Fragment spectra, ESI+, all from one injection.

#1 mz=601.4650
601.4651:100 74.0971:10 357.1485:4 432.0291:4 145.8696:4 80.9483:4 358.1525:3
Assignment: Ion formula C32H66NaO8+; adduct and structure open. Another ion of the same compound would help confirm this. RT 11.9 min.

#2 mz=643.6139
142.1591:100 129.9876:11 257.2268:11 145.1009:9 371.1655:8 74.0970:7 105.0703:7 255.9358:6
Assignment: Tentative formulas, best first: C42H79N2O2+ (61% of fragment height). The first would be C42H78N2O2 as [M+H]+. Assuming C42H79N2O2+: assigned ions: 257.2268 C19H29+, 145.1009 C11H13+, 142.1591 C9H20N+, 105.0703 C8H9+, 74.0970 C4H12N+. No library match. RT 12.2 min.

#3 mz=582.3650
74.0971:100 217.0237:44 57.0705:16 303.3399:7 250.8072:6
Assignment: By mass alone: 74.0971 C4H12N+, 57.0705 C4H9+. Formula: undetermined. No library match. RT 8.3 min.

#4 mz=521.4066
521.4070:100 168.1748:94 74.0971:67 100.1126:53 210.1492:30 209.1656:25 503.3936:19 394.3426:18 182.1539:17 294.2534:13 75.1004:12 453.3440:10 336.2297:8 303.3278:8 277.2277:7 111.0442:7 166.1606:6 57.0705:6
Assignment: C29H53N4O4+; most likely C29H52N4O4 as [M+H]+. No structure assigned. RT 6.5 min.
Peak formulas, by exact mass: 521.4070 C29H53N4O4+ precursor; 453.3440 C24H45N4O4+ (loss of C5H8); 336.2297 C18H30N3O3+; 277.2277 C17H29N2O+; 210.1492 C12H20NO2+; 209.1656 C12H21N2O+; 182.1539 C11H20NO+; 168.1748 C11H22N+; 111.0442 C6H7O2+; 100.1126 C6H14N+; 74.0971 C4H12N+; 57.0705 C4H9+

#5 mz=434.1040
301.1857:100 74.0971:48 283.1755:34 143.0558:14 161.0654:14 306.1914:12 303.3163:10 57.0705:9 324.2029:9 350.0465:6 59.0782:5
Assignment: By mass alone: 74.0971 C4H12N+, 57.0705 C4H9+. Formula: undetermined. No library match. RT 9.9 min.

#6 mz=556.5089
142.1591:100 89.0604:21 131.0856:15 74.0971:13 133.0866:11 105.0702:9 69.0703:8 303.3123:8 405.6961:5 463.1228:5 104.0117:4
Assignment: By mass alone: 142.1591 C9H20N+, 133.0866 C6H13O3+, 131.0856 C10H11+, 105.0702 C8H9+, 89.0604 C4H9O2+, 74.0971 C4H12N+, 69.0703 C5H9+. Formula: undetermined. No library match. RT 11.5 min.

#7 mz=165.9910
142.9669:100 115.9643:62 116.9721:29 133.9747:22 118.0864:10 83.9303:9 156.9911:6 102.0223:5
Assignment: Likely inorganic or metal-containing ion. RT 14.0 min.

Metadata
Source given for the study: environmental samples
MS platform: Q Exactive HF
Preparation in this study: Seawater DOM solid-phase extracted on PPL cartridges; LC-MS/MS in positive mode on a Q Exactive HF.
Extract: PPL solid-phase extraction
Setting: incubation experiment E2
Method: LC-MS/MS positive mode, Q Exactive HF
Material: seawater dissolved organic matter
Title: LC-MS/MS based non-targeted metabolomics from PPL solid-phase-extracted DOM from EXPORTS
